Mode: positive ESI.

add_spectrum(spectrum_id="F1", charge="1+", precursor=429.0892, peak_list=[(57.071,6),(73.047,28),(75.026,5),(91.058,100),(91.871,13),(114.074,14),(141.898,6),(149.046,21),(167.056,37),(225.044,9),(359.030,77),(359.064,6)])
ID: Likely siloxane background ion. (p = 0.95). Retention 11.2 min.

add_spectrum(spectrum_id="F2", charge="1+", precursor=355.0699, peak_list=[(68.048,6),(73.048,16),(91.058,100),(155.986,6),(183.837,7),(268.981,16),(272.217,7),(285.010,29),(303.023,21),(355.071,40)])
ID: Likely siloxane background ion. (p = 0.95). Retention 11.3 min.

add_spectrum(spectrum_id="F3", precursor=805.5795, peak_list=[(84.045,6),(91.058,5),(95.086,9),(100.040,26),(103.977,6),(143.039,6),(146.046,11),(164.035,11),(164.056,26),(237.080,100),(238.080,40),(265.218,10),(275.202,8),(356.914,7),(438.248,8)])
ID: Fragments with one fitting formula: 100.040 C4H6NO2+, 95.086 C7H11+, 84.045 C4H6NO+. Retention 11.2 min.

add_spectrum(spectrum_id="F4", charge="1+", precursor=552.5353, peak_list=[(56.050,9,"C3H6N+"),(60.045,100,"C2H6NO+"),(61.079,4),(67.055,7,"C5H7+"),(69.071,11,"C5H9+"),(71.086,6,"C5H11+"),(79.055,6,"C6H7+"),(81.070,11,"C6H9+"),(83.086,5,"C6H11+"),(88.870,5),(89.015,5),(91.871,5),(93.070,9,"C7H9+"),(95.086,11,"C7H11+"),(97.991,5),(105.071,6,"C8H9+"),(107.086,6,"C8H11+"),(109.102,7,"C8H13+"),(119.086,6,"C9H11+"),(121.102,6,"C9H13+"),(145.102,6,"C11H13+"),(171.119,6),(177.165,5,"C13H21+"),(282.280,34,"C18H36NO+"),(296.297,17,"C19H38NO+"),(300.291,37,"C18H38NO2+"),(552.537,22,"C35H70NO3+ (precursor)")])
ID: C35H70NO3+; most likely C35H71NO4 as [M+H-H2O]+. No structure assigned. A better scan would help confirm this. (p = 0.73). Retention 11.1 min.

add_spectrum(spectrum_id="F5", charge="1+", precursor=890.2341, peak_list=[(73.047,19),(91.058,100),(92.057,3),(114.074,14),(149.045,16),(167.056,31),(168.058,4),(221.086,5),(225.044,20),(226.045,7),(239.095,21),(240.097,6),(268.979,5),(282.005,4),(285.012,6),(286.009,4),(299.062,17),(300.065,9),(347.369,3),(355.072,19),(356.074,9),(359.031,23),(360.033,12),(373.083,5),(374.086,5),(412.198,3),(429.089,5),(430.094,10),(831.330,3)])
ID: Likely siloxane background ion. (p = 0.95). Retention 11.1 min.

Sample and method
Sample origin: Cyanobacteria
Mass spectrometer: Q Exactive
Preparation in this study: Crude extract and SPE fractions of cyanobacterium; C18 Kinetex 100 x 2.1 mm 1.6 um column; Q Exactive positive mode data-dependent MS2 with varying top-N; 5 uL injection.
This injection: extract: crude extract
Project: Cyanobacteria 2286 metabolomics on Q Exactive
Tags: Cyanobacteria
